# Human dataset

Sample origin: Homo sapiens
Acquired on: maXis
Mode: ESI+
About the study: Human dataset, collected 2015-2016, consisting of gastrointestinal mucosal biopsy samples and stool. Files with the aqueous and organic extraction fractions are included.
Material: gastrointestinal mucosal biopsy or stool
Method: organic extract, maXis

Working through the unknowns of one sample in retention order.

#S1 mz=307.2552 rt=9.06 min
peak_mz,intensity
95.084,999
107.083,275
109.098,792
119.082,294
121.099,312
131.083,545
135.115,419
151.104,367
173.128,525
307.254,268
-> Not annotated.

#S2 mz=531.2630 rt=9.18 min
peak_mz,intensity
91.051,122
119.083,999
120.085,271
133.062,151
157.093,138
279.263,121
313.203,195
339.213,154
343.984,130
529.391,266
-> Unassigned.

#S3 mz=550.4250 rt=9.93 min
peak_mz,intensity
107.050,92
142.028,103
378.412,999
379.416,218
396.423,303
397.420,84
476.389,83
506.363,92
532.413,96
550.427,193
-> Likely the lipid LPE O-24:1 (C29H60NO6P, [M+H]+). Confidence 0.76.
Peaks: 550.427 = C29H61NO6P+ (precursor); 532.413 = C29H59NO5P+; 506.363 = C26H53NO6P+; 476.389 = C26H55NO4P+; 396.423 = C26H54NO+; 378.412 = C26H52N+; 107.050 = C7H7O+

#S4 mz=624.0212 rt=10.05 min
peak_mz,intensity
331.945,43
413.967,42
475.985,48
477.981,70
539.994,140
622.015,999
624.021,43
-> Reads as inorganic or metal-containing ion. Confidence 0.80.

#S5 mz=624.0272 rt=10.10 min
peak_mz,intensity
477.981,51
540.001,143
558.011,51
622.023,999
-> Reads as inorganic or metal-containing ion. This scan alone may not settle the call. Confidence 0.78.

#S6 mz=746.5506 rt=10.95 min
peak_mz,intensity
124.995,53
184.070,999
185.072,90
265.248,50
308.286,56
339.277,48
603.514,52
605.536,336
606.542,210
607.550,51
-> Tentative composition C44H77NO6P+. This scan alone may not settle the call. Some main peaks are unassigned, so the spectrum may be mixed.

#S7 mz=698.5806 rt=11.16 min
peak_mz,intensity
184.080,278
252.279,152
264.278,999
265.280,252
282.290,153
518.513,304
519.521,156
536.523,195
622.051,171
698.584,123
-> Neutral losses: C6H10O5 to 536.523, C6H12O6 to 518.513.

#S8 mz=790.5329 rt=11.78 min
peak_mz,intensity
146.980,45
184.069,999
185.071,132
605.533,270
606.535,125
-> Tentative composition C45H77NO8P+. This scan alone may not settle the call.

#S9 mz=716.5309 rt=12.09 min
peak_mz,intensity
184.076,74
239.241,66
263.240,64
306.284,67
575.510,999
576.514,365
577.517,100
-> Ion formula C39H75NO8P+; adduct and structure open.

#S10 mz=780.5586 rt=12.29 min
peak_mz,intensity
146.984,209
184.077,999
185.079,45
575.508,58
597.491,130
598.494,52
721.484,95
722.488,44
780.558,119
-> Tentative composition C42H80NNaO8P+. Likely class: Glycerophospholipids. Confidence 0.62.
Peaks: 780.558 = C42H80NNaO8P+ (precursor); 721.484 = C39H71NaO8P+; 575.508 = C37H67O4+; 184.077 = C12H10NO+; 146.984 = C4H4O4P+

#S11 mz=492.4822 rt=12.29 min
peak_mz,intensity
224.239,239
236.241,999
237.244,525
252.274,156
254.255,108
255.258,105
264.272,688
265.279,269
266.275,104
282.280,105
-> Tentative composition C32H62NO2+. This scan alone may not settle the call. Some main peaks are unassigned, so the spectrum may be mixed.

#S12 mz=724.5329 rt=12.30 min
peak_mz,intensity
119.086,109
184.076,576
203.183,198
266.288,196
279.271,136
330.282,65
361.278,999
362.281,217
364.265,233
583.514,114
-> Ion formula C41H75NO7P+; adduct and structure open. Likely class: Glycerophospholipids. This scan alone may not settle the call. Confidence 0.98.
Peaks: 583.514 = C39H67O3+; 364.265 = C25H34NO+; 330.282 = C22H36NO+; 279.271 = C19H35O+; 184.076 = C12H10NO+; 119.086 = C9H11+

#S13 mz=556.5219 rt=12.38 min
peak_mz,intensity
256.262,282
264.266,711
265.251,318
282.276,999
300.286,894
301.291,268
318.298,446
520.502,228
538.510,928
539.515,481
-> Neutral losses: H2O to 538.510, 2 H2O to 520.502.

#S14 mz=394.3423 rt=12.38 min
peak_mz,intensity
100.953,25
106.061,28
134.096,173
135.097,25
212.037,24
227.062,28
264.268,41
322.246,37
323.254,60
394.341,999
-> Formula candidates: C23H44N3O2+, score 0.19.

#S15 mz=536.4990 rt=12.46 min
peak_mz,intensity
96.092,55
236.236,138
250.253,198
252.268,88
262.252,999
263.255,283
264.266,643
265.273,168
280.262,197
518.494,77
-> Tentative composition C34H66NO3+. The call may need more than this one scan. Confidence 0.73.
Peaks: 518.494 = C34H64NO2+; 280.262 = C18H34NO+; 262.252 = C18H32N+; 252.268 = C17H34N+; 250.253 = C17H32N+; 236.236 = C16H30N+
